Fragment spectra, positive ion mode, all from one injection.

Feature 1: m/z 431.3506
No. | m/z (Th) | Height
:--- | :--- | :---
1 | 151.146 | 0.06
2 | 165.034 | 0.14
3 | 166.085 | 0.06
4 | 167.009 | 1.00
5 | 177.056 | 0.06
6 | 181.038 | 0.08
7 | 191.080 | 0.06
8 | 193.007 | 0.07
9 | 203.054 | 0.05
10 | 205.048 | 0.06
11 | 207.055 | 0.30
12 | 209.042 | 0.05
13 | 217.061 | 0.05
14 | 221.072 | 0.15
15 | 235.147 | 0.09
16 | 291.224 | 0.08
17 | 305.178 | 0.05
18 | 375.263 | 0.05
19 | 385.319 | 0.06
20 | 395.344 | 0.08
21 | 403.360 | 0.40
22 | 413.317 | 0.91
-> Ion formula probably C28H47O3+. A better scan would help confirm this. Much of the strong signal is not assigned to this ion. Elutes at 16.3 min.

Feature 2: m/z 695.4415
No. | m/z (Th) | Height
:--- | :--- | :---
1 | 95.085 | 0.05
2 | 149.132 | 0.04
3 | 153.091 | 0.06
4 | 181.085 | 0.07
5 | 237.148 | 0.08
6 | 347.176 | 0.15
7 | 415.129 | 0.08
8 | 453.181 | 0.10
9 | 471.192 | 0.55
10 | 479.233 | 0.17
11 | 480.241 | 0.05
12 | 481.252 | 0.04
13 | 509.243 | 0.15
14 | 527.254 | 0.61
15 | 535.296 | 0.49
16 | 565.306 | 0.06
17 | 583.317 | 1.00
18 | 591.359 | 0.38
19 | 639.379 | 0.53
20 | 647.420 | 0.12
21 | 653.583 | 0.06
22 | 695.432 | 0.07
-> Losses from the precursor: C4H8 to 639.379. By mass alone: 153.091 C9H13O2+. Tentative formulas, best first: C42H64O6P+ (95% of fragment height). Elutes at 16.2 min.

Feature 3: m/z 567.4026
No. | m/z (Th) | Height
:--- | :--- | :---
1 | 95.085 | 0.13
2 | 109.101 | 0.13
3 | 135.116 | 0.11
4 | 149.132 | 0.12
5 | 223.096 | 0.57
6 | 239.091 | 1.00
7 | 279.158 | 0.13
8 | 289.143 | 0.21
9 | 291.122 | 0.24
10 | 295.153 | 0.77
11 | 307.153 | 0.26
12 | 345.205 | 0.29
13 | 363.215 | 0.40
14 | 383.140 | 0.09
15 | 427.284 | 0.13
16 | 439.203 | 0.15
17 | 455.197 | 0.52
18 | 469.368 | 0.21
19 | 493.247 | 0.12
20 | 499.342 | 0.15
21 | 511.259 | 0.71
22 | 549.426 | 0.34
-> Likely formula C36H54O5 ([M+H]+, ion C36H55O5+). Elutes at 16.3 min.
Peak formulas, by exact mass: m/z 95.085 C7H11+; m/z 109.101 C8H13+; m/z 135.116 C10H15+; m/z 149.132 C11H17+; m/z 223.096 C12H15O4+; m/z 239.091 C12H15O5+; m/z 279.158 C16H23O4+; m/z 289.143 C17H21O4+; m/z 291.122 C16H19O5+; m/z 295.153 C16H23O5+; m/z 307.153 C17H23O5+; m/z 345.205 C21H29O4+; m/z 363.215 C21H31O5+; m/z 427.284 C27H39O4+

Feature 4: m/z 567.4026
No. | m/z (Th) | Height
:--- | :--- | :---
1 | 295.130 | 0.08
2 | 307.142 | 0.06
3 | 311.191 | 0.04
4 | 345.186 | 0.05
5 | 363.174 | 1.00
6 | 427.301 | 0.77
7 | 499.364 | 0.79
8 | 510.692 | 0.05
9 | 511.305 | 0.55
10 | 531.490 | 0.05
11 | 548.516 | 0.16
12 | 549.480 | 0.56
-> Ion formula probably C36H55O5+. A better scan would help confirm this. Much of the strong signal is not assigned to this ion. Elutes at 16.3 min.

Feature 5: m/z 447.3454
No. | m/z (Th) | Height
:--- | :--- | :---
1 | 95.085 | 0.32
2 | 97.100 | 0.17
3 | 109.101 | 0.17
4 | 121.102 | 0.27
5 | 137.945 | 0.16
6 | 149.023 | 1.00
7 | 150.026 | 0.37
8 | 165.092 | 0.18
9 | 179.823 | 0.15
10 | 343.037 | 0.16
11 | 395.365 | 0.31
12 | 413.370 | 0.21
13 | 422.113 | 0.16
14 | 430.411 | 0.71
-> Likely formula C28H46O4 ([M+H]+, ion C28H47O4+). Elutes at 16.3 min.

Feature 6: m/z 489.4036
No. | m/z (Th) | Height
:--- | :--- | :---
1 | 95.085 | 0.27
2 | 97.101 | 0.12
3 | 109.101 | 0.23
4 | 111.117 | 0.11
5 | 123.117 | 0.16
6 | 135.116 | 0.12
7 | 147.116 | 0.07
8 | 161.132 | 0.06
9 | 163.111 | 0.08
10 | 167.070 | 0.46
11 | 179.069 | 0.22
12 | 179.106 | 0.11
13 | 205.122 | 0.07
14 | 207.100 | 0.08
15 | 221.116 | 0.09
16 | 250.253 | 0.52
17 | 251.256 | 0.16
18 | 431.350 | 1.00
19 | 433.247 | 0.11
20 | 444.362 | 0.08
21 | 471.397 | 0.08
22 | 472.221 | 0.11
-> Ion formula probably C30H53N2O3+. A better scan would help confirm this. Elutes at 16.3 min.
Peak formulas, by exact mass: m/z 95.085 C7H11+; m/z 97.101 C7H13+; m/z 109.101 C8H13+; m/z 111.117 C8H15+; m/z 123.117 C9H15+; m/z 135.116 C10H15+; m/z 147.116 C11H15+; m/z 161.132 C12H17+; m/z 163.111 C11H15O+; m/z 167.070 C9H11O3+; m/z 179.069 C10H11O3+; m/z 179.106 C11H15O2+; m/z 205.122 C13H17O2+; m/z 207.100 C12H15O3+; m/z 221.116 C13H17O3+; m/z 250.253 C17H32N+; m/z 431.350 C28H47O3+ (loss of C2H6N2)

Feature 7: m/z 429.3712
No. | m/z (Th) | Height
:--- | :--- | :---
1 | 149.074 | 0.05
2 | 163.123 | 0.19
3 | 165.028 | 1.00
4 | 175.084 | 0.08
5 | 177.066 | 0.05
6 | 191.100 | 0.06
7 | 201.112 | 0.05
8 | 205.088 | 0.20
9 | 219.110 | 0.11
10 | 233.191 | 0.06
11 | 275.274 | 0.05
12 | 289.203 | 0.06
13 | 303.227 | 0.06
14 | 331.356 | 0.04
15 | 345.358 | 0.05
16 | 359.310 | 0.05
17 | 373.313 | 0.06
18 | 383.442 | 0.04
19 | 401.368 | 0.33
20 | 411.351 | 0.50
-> Composition C29H49O2+; not identified further. A better scan would help confirm this. Much of the strong signal is not assigned to this ion. Elutes at 16.4 min.

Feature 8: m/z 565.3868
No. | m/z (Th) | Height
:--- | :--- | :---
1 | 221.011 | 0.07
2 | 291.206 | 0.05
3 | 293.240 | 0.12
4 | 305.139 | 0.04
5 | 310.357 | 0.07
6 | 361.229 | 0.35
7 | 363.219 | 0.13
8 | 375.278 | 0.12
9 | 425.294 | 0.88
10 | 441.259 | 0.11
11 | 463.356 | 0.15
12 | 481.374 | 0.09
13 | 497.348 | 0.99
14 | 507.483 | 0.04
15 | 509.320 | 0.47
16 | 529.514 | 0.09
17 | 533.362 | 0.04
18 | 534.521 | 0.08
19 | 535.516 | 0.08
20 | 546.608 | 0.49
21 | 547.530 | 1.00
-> Ion formula probably C36H53O5+. A better scan would help confirm this. Much of the strong signal is not assigned to this ion. Elutes at 16.2 min.

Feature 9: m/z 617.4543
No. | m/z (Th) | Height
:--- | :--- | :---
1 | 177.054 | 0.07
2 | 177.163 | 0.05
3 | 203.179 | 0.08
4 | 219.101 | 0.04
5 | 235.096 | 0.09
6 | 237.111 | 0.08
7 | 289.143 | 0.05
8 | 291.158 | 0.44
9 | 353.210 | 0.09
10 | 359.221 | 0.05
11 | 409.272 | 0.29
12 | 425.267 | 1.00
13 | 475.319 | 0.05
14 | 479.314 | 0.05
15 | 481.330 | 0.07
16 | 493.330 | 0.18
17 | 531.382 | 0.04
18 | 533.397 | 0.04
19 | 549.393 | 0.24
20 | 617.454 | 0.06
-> Losses from the precursor: C5H8 to 549.393. Tentative formulas, best first: C41H61O4+ (100% of fragment height). If right, neutral C41H60O4, [M+H]+. If C41H61O4+: peaks explained: 549.393 C36H53O4+, 533.397 C36H53O3+, 531.382 C36H51O3+, 493.330 C32H45O4+, 481.330 C31H45O4+, 479.314 C31H43O4+, 475.319 C32H43O3+, 425.267 C27H37O4+, 409.272 C27H37O3+, 359.221 C22H31O4+, 353.210 C23H29O3+, 291.158 C17H23O4+, 289.143 C17H21O4+, 237.111 C13H17O4+, 235.096 C13H15O4+, 219.101 C13H15O3+, 203.179 C15H23+, 177.163 C13H21+, 177.054 C10H9O3+. Elutes at 16.3 min.

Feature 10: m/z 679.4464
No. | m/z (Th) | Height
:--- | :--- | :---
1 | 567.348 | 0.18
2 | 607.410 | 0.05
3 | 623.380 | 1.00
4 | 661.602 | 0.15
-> Ion formula probably C42H64O5P+. A better scan would help confirm this. Elutes at 16.3 min.

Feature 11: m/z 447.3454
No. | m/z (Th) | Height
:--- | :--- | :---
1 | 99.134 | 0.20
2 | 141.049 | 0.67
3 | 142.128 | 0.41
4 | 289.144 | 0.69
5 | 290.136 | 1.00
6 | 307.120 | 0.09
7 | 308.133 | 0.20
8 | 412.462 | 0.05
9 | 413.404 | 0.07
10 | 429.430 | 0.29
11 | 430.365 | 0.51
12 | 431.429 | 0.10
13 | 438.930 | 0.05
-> Ion formula probably C28H47O4+. A better scan would help confirm this. Much of the strong signal is not assigned to this ion. Elutes at 16.3 min.

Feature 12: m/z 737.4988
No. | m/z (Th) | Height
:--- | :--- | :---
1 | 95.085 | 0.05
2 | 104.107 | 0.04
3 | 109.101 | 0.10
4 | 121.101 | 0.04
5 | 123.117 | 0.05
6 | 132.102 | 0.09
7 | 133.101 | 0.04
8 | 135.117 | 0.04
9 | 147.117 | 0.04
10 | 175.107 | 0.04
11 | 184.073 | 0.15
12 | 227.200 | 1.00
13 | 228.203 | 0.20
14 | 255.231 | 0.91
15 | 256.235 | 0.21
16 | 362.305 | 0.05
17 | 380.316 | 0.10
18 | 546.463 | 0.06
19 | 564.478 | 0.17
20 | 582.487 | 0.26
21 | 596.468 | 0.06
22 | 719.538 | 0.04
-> By mass alone: 132.102 C6H14NO2+, 109.101 C8H13+, 95.085 C7H11+. Elutes at 16.3 min.

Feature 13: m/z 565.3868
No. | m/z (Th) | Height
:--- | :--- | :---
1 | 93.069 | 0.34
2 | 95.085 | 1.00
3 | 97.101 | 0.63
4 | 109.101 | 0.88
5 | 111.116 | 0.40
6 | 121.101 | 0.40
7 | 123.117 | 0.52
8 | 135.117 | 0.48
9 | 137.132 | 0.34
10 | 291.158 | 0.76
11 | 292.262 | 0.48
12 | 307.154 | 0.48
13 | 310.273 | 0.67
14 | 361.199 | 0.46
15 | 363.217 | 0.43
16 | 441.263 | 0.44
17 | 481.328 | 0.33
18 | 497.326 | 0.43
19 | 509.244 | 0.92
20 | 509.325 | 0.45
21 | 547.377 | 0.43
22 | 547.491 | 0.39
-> Likely formula C36H52O5 ([M+H]+, ion C36H53O5+). Elutes at 16.2 min.
Peak formulas, by exact mass: m/z 93.069 C7H9+; m/z 95.085 C7H11+; m/z 97.101 C7H13+; m/z 109.101 C8H13+; m/z 111.116 C8H15+; m/z 121.101 C9H13+; m/z 123.117 C9H15+; m/z 135.117 C10H15+; m/z 137.132 C10H17+; m/z 291.158 C17H23O4+; m/z 307.154 C17H23O5+; m/z 361.199 C21H29O5+; m/z 363.217 C21H31O5+; m/z 441.263 C27H37O5+; m/z 497.326 C31H45O5+ (loss of C5H8); m/z 509.325 C32H45O5+ (loss of C4H8); m/z 547.377 C36H51O4+ (loss of H2O)

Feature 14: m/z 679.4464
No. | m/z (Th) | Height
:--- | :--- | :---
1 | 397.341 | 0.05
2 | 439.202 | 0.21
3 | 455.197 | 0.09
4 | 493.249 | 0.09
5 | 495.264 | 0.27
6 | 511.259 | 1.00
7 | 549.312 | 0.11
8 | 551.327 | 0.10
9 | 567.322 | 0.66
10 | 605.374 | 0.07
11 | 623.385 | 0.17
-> Ion formula probably C42H64O5P+. Elutes at 16.3 min.
Peak formulas, by exact mass: m/z 439.202 C26H32O4P+; m/z 455.197 C26H32O5P+; m/z 493.249 C30H38O4P+; m/z 495.264 C30H40O4P+; m/z 511.259 C30H40O5P+; m/z 549.312 C34H46O4P+; m/z 551.327 C34H48O4P+; m/z 567.322 C34H48O5P+; m/z 605.374 C38H54O4P+ (loss of C4H10O); m/z 623.385 C38H56O5P+ (loss of C4H8)
Ranked candidates for C42H63O5P [M+H]+: 14% CC(C)(C)c1ccc(OP(=O)(Oc2ccc(C(C)(C)C)cc2C(C)(C)C)Oc2ccc(C(C)(C)CO)cc2C(C)(C)C)c(C(C)(C)C)c1 (in silico); 86% something else

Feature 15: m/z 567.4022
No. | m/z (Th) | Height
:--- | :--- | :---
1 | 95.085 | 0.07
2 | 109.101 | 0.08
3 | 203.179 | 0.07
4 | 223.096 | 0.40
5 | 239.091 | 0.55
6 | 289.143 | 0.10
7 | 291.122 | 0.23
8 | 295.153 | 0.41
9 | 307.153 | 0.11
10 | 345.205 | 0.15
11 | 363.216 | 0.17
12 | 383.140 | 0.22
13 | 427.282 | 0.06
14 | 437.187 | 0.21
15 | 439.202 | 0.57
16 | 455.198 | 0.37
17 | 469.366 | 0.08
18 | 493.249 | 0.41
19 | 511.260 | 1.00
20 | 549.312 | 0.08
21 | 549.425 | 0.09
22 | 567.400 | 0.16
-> Likely formula C36H54O5 ([M+H]+, ion C36H55O5+). Much of the strong signal is not assigned to this ion. Elutes at 16.2 min.

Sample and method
Source given for the study: soil microbial community
Mass spectrometer: LTQ Orbitrap Velos Pro
Run details: time: 30 min after wet-up; method: LC-MS/MS positive mode, reversed-phase lipidomics; treatment: rewetting with water to 19% gravimetric water; material: arid grassland soil
Title: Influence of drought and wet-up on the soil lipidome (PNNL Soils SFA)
Keywords: soil lipidomics, drought, wet-up
MassIVE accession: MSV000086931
